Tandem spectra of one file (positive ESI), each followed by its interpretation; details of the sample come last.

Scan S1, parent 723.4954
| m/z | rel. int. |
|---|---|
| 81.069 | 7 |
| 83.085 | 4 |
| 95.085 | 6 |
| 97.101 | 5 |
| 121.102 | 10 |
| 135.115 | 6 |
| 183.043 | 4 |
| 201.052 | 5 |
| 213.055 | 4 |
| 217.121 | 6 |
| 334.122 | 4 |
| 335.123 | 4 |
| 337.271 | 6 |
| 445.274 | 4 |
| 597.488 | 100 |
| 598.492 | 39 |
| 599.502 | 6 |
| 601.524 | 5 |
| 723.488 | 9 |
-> C41H72O8P+; most likely C41H71O8P as [M+H]+. No structure assigned. (p = 0.84). Retention 723 s.
Candidates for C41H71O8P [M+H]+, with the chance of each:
- CCC=CCC=CCC=CCCCCCCCC(=O)OC(COC(=O)CCCCCCCC=CCC=CCCCCC)COP(=O)(O)OCC (14%)
- CCC=CCC=CCC=CCCCCCCCCCC(=O)OC(COC(=O)CCCCCCCC=CCC=CCCC)COP(=O)(O)OCC (13%)
- CCC=CCC=CCC=CCC=CCCCCCCC(=O)OC(COC(=O)CCCCCCCC=CCCCCCC)COP(=O)(O)OCC (8%)
- CCC=CCC=CCC=CCCCCCC(=O)OC(COC(=O)CCCCCCCCCC=CCC=CCCCCC)COP(=O)(O)OCC (8%)
- CCC=CCC=CCC=CCC=CCCCCCCCCC(=O)OC(COC(=O)CCCCCCCC=CCCCC)COP(=O)(O)OCC (7%)
- something else (50%)
Assigned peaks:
- 81.069 C6H9+
- 83.085 C6H11+
- 95.085 C7H11+
- 97.101 C7H13+
- 121.102 C9H13+
- 183.043 C12H7O2+
- 201.052 C5H14O6P+
- 213.055 C13H9O3+
- 445.274 C23H42O6P+
- 599.502 C39H67O4+
- 723.488 precursor

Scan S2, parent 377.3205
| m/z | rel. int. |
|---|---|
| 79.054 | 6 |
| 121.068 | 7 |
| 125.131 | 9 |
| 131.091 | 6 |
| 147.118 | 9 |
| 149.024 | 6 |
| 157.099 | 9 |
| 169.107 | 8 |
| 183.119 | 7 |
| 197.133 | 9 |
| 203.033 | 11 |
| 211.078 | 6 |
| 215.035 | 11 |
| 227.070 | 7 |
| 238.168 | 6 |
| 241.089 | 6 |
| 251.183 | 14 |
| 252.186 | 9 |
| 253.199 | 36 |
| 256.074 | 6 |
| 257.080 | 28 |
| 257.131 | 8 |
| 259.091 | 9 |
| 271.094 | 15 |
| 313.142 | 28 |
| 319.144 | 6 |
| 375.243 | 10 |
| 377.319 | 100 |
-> Ion formula probably C28H41+. This scan alone may not settle the call. Some main peaks are unassigned, so the spectrum may be mixed. Retention 726 s.

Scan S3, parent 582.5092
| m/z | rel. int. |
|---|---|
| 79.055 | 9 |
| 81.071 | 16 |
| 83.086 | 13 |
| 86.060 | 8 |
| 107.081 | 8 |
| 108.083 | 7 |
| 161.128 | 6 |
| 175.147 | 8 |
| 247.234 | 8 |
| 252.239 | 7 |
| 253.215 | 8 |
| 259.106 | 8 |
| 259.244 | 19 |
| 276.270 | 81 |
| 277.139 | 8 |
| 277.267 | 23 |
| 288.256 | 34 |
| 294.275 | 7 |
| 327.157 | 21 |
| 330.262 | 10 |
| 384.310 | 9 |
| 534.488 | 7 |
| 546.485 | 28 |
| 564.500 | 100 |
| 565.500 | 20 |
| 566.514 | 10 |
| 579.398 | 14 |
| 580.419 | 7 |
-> The ion is C35H68NO5+. This scan alone may not settle the call. Retention 728 s.

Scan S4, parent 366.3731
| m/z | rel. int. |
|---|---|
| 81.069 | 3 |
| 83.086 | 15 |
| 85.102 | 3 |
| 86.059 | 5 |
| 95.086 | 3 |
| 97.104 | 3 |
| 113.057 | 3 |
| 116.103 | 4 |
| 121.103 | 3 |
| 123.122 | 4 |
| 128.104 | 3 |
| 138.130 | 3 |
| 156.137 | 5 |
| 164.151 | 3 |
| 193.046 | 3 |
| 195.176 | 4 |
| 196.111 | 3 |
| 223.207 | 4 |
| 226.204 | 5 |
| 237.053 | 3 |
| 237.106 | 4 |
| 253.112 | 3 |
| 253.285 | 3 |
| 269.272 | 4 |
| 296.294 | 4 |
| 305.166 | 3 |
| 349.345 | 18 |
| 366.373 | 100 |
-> The ion is C24H48NO+. Retention 728 s.

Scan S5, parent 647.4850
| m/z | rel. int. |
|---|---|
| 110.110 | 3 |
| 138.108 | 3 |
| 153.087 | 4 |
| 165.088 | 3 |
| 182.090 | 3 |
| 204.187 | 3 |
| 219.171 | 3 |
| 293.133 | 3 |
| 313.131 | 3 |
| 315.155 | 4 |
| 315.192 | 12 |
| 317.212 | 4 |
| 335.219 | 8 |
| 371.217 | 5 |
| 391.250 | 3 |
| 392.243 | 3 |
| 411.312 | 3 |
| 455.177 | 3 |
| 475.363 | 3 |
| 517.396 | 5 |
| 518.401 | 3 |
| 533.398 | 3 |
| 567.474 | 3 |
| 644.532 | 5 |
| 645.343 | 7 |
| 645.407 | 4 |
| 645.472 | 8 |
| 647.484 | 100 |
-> Ion formula probably C37H68NaO7+. This scan alone may not settle the call. Retention 731 s.

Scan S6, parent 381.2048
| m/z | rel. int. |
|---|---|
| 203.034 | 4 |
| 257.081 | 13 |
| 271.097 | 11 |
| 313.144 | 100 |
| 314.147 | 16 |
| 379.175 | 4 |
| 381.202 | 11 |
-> C24H29O4+; most likely C24H28O4 as [M+H]+. No structure assigned. (p = 0.86). Retention 732 s.
Candidates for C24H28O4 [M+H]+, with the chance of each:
- Ponfolin, C=CC(C)(C)Oc1c2c(c(C(C)(C)C=C)c3oc(=O)ccc13)OC(C)(C)C=C2 (48%)
- Clausarin, C=CC(C)(C)c1cc2c(O)c3c(c(C(C)(C)C=C)c2oc1=O)OC(C)(C)C=C3 (6%)
- something else (46%)
Assigned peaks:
- 203.034 C11H7O4+
- 257.081 C15H13O4+
- 271.097 C16H15O4+
- 313.144 C19H21O4+ loss of C5H8
- 381.202 precursor

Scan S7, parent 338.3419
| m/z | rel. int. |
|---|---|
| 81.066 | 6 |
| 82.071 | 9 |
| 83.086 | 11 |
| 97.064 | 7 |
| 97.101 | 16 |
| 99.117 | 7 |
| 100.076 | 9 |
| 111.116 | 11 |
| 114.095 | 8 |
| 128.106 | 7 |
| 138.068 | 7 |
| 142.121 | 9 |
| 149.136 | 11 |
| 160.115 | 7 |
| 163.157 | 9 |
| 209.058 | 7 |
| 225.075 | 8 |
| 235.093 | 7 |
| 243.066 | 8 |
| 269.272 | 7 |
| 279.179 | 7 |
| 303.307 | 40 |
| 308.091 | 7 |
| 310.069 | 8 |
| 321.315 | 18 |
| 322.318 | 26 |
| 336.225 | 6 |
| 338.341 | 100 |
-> The ion is C22H44NO+. Retention 733 s.

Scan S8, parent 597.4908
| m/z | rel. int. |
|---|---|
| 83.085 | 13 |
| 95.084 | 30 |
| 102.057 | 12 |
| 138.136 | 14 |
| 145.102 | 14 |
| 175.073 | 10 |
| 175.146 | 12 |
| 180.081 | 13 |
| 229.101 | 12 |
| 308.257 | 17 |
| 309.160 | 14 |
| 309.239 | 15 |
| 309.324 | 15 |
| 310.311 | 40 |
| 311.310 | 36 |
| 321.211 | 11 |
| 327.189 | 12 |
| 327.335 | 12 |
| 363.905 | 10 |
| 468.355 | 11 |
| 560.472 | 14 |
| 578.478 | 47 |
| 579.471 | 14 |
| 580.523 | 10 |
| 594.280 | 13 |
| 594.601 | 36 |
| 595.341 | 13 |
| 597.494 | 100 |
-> Ion formula probably C35H66NO6+. The selected precursor is its M+1 isotope peak. Retention 735 s.

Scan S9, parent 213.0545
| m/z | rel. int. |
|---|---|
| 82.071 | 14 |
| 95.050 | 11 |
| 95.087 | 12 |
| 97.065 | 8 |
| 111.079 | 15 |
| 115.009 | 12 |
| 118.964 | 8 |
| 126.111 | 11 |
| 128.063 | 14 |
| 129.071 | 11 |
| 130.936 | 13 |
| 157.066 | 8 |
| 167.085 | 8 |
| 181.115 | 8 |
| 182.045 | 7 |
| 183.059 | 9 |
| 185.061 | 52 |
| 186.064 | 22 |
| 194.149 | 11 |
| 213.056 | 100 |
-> Ion formula probably C13H9O3+. This scan alone may not settle the call. Retention 736 s.

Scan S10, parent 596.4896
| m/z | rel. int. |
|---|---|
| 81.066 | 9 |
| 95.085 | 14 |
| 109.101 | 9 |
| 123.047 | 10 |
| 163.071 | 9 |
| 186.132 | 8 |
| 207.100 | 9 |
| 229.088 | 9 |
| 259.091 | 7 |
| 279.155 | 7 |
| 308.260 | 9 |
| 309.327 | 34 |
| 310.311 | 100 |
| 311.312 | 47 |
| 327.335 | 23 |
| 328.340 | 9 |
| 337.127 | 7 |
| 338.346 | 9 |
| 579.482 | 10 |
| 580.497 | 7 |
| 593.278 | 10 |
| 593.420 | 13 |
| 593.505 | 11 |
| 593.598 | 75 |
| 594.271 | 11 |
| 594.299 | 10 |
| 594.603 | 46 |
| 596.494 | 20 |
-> Ion formula probably C35H66NO6+. This scan alone may not settle the call. Some main peaks are unassigned, so the spectrum may be mixed. Retention 736 s.

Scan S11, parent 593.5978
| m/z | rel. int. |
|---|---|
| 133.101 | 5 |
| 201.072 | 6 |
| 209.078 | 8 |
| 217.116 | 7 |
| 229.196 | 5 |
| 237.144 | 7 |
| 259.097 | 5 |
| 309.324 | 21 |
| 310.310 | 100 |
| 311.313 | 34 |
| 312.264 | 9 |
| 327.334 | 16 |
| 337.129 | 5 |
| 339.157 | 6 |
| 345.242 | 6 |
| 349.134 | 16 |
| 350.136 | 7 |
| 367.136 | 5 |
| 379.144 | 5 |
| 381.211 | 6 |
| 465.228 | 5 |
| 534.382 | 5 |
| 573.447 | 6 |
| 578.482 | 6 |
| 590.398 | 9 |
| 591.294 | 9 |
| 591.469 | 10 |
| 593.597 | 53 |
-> C38H77N2O2+; most likely C38H76N2O2 as [M+H]+. No structure assigned. (p = 0.82). Retention 737 s.
Candidates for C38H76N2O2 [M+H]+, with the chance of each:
- CCCCCCCCCCCCCCCCCC(=O)NCCNC(=O)CCCCCCCCCCCCCCCCC (48%)
- CC(C)CCCCCCCCCCCCCCC(=O)NCCNC(=O)CCCCCCCCCCCCCCC(C)C (9%)
- something else (43%)
Assigned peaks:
- 133.101 C10H13+
- 229.196 C17H25+
- 310.310 C20H40NO+
- 593.597 precursor

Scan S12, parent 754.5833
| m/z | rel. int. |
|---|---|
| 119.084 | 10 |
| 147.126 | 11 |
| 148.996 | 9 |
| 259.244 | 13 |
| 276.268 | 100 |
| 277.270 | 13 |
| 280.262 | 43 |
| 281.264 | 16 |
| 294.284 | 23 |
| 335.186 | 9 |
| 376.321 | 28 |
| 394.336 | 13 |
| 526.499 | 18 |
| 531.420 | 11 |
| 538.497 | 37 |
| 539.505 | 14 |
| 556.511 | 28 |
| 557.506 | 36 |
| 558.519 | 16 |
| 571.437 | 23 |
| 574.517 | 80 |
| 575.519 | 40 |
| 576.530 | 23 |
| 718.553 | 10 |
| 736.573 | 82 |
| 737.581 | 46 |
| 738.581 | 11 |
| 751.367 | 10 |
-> C43H80NO9+; most likely C43H79NO9 as [M+H]+. No structure assigned. (p = 0.96). Retention 738 s.
Assigned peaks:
- 276.268 C19H34N+
- 280.262 C18H34NO+
- 335.186 C19H27O5+
- 376.321 C24H42NO2+
- 526.499 C36H64NO+
- 556.511 C37H66NO2+
- 557.506 C41H65+
- 574.517 C37H68NO3+
- 575.519 C41H67O+
- 736.573 C43H78NO8+ loss of H2O
- 737.581 C43H79NO8+•

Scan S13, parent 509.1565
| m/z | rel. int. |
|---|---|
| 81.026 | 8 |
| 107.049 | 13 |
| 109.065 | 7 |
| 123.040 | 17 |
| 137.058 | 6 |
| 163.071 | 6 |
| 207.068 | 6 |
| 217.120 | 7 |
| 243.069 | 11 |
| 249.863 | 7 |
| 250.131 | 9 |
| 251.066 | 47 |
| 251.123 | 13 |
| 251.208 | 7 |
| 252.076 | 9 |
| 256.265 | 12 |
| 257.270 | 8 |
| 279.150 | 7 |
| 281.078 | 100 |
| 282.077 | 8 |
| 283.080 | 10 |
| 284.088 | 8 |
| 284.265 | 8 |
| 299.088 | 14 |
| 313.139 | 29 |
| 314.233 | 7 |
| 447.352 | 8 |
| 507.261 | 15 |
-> Small ions: 109.065 C7H9O+, 107.049 C7H7O+. Retention 741 s.

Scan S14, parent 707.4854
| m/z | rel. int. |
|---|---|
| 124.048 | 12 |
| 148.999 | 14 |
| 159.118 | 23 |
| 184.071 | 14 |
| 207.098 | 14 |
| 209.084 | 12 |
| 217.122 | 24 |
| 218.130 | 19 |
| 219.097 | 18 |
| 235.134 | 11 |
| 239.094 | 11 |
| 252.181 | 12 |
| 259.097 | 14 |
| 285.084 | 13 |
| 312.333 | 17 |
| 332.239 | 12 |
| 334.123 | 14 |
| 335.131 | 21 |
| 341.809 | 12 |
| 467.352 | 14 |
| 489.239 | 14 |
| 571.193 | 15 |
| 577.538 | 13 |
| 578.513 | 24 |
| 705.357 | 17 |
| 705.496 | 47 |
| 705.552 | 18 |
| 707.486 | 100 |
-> Ion formula probably C42H68NaO7+. Another ion of the same compound would help confirm this. Retention 742 s.

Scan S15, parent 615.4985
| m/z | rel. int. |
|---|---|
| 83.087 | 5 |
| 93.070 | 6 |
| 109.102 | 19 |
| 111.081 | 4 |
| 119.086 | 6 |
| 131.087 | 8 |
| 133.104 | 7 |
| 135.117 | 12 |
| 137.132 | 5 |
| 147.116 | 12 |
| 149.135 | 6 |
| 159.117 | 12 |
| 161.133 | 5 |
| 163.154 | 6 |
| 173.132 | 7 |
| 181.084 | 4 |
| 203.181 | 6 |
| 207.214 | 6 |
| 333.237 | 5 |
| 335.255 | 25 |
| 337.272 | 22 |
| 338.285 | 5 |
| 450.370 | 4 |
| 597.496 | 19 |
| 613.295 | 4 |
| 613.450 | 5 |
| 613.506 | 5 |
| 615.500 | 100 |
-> The ion is C39H67O5+. Retention 742 s.

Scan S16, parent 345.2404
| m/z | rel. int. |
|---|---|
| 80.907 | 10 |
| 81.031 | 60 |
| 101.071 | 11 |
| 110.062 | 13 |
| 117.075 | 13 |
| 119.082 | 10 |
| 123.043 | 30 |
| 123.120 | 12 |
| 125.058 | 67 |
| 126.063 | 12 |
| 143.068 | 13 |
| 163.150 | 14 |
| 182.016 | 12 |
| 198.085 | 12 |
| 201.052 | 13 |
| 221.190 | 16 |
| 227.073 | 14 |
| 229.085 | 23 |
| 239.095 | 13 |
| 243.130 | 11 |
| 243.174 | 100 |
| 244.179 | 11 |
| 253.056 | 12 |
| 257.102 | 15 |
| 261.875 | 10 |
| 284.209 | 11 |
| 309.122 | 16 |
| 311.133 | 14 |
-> Ion formula probably C20H34NaO3+. (p = 0.82). Retention 744 s.
Assigned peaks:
- 81.031 C3H6NaO+
- 123.043 C7H7O2+
- 125.058 C5H10NaO2+
- 143.068 C5H12NaO3+
- 221.190 C15H25O+
- 243.174 C17H23O+

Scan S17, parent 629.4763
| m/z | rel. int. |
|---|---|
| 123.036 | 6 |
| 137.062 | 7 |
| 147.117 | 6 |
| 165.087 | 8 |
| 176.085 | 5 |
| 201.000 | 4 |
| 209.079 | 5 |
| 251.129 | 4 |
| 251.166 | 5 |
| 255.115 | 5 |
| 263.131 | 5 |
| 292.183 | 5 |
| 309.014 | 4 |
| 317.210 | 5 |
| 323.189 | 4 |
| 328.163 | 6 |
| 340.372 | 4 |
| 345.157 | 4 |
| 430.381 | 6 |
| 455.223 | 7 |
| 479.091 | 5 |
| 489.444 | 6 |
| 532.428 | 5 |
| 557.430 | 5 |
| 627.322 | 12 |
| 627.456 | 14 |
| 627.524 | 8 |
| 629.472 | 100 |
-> Ion formula probably C37H66NaO6+. This scan alone may not settle the call. Retention 746 s.

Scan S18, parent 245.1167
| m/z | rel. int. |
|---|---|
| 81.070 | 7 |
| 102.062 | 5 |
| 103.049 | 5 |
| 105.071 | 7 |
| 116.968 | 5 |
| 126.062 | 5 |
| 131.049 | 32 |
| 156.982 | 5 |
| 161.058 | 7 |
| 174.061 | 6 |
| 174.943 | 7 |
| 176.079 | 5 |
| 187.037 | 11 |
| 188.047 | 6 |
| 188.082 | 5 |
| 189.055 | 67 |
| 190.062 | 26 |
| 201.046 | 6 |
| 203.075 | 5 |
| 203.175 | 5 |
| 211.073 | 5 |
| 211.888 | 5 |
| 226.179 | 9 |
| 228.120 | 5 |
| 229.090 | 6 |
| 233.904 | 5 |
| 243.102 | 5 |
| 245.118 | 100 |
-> [M+H]+ of C15H16O3; a weak lead is Osthole, COc1ccc2ccc(=O)oc2c1CC=C(C)C or something close to it. (p = 0.55). Retention 752 s.
Candidates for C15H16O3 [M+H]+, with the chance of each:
- Osthole, COc1ccc2ccc(=O)oc2c1CC=C(C)C (34%)
- 7-methoxy-8-(3-methylbut-3-enyl)chromen-2-one, C=C(C)CCc1c(OC)ccc2ccc(=O)oc12 (4%)
- something else (62%)
Assigned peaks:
- 81.070 C6H9+
- 131.049 C9H7O+
- 189.055 C11H9O3+ loss of C4H8
- 190.062 C11H10O3+•
- 245.118 precursor

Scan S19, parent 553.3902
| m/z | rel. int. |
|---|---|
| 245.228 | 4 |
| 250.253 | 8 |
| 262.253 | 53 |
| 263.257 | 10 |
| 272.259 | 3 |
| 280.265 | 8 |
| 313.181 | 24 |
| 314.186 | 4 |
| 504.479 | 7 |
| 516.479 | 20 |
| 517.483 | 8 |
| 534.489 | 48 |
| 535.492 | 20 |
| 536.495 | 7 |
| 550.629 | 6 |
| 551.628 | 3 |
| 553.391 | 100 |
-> The ion is C30H58NaO5S+. Another ion of the same compound would help confirm this. Some main peaks are unassigned, so the spectrum may be mixed. Retention 753 s.

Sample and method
Source: Citrus sinensis
Instrument: maXis 4G
Preparation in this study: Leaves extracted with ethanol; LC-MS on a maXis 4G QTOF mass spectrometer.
Material: leaf
Method: maXis 4G LC-MS
Extract: ethanol
Project: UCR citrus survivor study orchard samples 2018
